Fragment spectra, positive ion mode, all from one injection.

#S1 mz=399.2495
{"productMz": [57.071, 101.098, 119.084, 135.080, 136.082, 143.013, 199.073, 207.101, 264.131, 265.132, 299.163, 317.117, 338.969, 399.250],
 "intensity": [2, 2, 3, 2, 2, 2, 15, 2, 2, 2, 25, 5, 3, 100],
 "ion": ["", "", "", "C9H11O+", "", "", "C6H16O5P+", "C12H15O3+", "", "", "C12H28O6P+", "", "", "C18H40O7P+ precursor"]}
Result: [M+H]+ of C18H39O7P; best candidate, uncertain: Tri(butoxyethyl)phosphate, CCCCOCCOP(=O)(OCCOCCCC)OCCOCCCC. Class: Organic phosphoric acids and derivatives. (p = 0.56). Eluted at 1.2 min.
Possible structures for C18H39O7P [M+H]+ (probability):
70% Tri(butoxyethyl)phosphate, CCCCOCCOP(=O)(OCCOCCCC)OCCOCCCC
4% tris[1-(2-methylpropoxy)ethyl] phosphate, CC(C)COC(C)OP(=O)(OC(C)OCC(C)C)OC(C)OCC(C)C
26% other

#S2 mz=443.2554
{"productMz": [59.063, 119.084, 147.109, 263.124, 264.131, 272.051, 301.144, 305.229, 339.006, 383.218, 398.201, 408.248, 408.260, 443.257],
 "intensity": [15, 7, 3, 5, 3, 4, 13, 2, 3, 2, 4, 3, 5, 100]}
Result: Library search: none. No confident formula. Eluted at 1.0 min.

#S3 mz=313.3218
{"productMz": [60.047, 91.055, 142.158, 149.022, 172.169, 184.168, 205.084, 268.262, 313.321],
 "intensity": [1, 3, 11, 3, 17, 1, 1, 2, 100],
 "ion": ["", "", "C9H20N+", "", "C10H22NO+", "C11H22NO+", "", "C17H34NO+ loss of C2H7N", "C19H41N2O+ precursor"]}
Result: Ion C19H41N2O+, likely [M+H]+ of C19H40N2O; structure open. Class: Carboxylic acids and derivatives. (p = 0.88). Eluted at 1.2 min.

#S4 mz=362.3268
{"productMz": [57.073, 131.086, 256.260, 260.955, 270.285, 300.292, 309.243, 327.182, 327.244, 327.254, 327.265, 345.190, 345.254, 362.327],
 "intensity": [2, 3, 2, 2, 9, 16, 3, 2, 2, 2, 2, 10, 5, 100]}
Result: Tentative composition C20H44NO4+. This scan alone may not settle the call. Eluted at 1.1 min.

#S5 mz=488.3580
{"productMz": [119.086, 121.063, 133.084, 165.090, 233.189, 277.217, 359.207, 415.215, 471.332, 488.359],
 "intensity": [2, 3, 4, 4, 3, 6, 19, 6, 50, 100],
 "ion": ["C9H11+", "", "", "", "C16H25O+ from *CCOc1ccc(C(C)(C)CC(C)(C)C)cc1", "", "C18H31O7+ from *c1ccc(OCCOCCOCCOCCOCCOCCO)cc1", "", "C26H47O7+ loss of NH3", "C26H50NO7+ precursor"]}
Result: Likely CC(C)(C)CC(C)(C)c1ccc(OCCOCCOCCOCCOCCOCCO)cc1 (C26H46O7, [M+NH4]+). Class: Benzene and substituted derivatives. (p = 0.77). Eluted at 1.2 min.
Possible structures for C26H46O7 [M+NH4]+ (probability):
77% CC(C)(C)CC(C)(C)c1ccc(OCCOCCOCCOCCOCCOCCO)cc1
23% other

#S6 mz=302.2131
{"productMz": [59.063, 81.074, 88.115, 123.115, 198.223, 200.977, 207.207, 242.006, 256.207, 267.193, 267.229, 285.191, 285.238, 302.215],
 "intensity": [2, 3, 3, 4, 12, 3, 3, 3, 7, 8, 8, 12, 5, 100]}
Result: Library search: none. No confident formula. Precursor loses CH2O2 to 256.207. Eluted at 1.0 min.

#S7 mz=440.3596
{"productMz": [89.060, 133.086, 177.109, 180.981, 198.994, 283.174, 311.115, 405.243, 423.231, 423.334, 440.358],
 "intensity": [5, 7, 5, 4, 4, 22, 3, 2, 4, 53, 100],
 "ion": ["C4H9O2+", "C6H13O3+", "", "", "", "C12H27O7+", "", "", "", "C22H47O7+ loss of NH3", "C22H50NO7+ precursor"]}
Result: [M+NH4]+ of C22H46O7; a weak lead is CCCCCCCCCCOCCOCCOCCOCCOCCOCCO or something close to it. Class: Organooxygen compounds. (p = 0.58). Eluted at 1.1 min.
Possible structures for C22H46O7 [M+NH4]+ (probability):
58% CCCCCCCCCCOCCOCCOCCOCCOCCOCCO
5% CC(C)CCCCCCCOCCOCCOCCOCCOCCOCCO
3% CCCCCC(CCC)COCCOCCOCCOCCOCCOCCO
34% other

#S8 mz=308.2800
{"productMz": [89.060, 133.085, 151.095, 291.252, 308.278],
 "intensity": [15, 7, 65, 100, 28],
 "ion": ["", "", "", "C16H35O4+ loss of NH3", "C16H38NO4+ precursor"]}
Result: Tentative composition C16H38NO4+. (p = 0.69). Eluted at 1.2 min.
Possible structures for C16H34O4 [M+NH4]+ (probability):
20% 2-[2-(2-decoxyethoxy)ethoxy]ethanol, CCCCCCCCCCOCCOCCOCCO
4% 2-[2-[2-(3-methylnonoxy)ethoxy]ethoxy]ethanol, CCCCCCC(C)CCOCCOCCOCCO
4% 2-[2-[2-(8-methylnonoxy)ethoxy]ethoxy]ethanol, CC(C)CCCCCCCOCCOCCOCCO
3% 2-[2-[2-(2-methylnonoxy)ethoxy]ethoxy]ethanol, CCCCCCCC(C)COCCOCCOCCO
69% other

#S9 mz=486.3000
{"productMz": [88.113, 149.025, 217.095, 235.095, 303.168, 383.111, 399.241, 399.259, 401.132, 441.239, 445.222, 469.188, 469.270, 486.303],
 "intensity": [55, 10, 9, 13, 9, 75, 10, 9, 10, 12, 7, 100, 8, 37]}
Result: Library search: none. No confident formula. Precursor loses C2H7N to 441.239. Fragments with one fitting formula: 88.113 C5H14N+. Eluted at 1.1 min.

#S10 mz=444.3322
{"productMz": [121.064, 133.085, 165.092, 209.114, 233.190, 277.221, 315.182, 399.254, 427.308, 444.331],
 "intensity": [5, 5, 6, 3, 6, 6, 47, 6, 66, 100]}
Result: The ion is C24H46NO6+. This scan alone may not settle the call. Eluted at 1.2 min.

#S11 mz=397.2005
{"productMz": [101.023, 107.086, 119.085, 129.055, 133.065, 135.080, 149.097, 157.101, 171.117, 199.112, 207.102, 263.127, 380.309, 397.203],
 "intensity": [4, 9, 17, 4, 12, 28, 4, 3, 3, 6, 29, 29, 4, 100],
 "ion": ["C4H5O3+", "C8H11+", "C9H11+", "C6H9O3+", "C9H9O+", "C9H11O+", "", "C12H13+", "C13H15+", "C14H15O+", "C12H15O3+", "C15H19O4+", "", "C24H29O5+ precursor"]}
Result: Tentative composition C24H29O5+. (p = 0.58). Eluted at 1.2 min.
Possible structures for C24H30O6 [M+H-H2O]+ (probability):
10% Dimethyldibenzylidene sorbitol, Cc1ccc(C2OC3COC(c4ccc(C)c(C)c4)OC3C(C(O)CO)O2)cc1C
3% Cc1cc(C)cc(C2OC3COC(c4cc(C)cc(C)c4)OC3C(C(O)CO)O2)c1
87% other

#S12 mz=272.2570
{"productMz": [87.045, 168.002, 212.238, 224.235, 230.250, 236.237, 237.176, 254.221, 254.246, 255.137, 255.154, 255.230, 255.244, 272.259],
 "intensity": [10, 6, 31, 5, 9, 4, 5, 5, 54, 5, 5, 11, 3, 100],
 "ion": ["", "", "C14H30N+ loss of C2H4O2", "", "", "C16H30N+ loss of 2 H2O", "", "", "C16H32NO+ loss of H2O", "", "", "", "", "C16H34NO2+ precursor"]}
Result: Ion C16H34NO2+, likely [M+H]+ of C16H33NO2; structure open. This scan alone may not settle the call. (p = 0.85). Eluted at 1.1 min.

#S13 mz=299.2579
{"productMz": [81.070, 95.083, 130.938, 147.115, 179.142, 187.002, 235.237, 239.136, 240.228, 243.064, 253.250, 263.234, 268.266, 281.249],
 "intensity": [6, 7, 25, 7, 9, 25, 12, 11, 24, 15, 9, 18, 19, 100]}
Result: The ion is C18H35O3+. This scan alone may not settle the call. Eluted at 1.0 min.

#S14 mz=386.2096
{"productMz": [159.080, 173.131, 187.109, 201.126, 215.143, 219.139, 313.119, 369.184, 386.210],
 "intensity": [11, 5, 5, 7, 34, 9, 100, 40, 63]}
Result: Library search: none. Ranked ion formulas (unconfirmed): C19H33NO5P+, score 0.78; C24H29NNaO2+, score 0.20. Under C19H33NO5P+: fragments: 369.184 C19H30O5P+, 313.119 C15H22O5P+, 219.139 C14H19O2+, 215.143 C15H19O+, 201.126 C14H17O+, 159.080 C11H11O+. Eluted at 1.1 min.

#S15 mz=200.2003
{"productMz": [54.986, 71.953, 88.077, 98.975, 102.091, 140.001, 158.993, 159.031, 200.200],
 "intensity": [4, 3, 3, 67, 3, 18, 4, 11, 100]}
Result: Tentative composition C12H26NO+. The call may need more than this one scan. Eluted at 1.1 min.

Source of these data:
Study design: Huh-7 (HuH-7 Lok) hepatoma cells with stable overexpression or shRNA knockdown of NAFLD-associated genes (GCKR, PPP1R3B, TM6SF2) were lipid-starved and loaded with oleic acid. Untargeted lipidomics compares each modified line with its vector or non-targeting control.
Run details: run type: pooled QC; method: positive mode QTOF lipidomics
Project: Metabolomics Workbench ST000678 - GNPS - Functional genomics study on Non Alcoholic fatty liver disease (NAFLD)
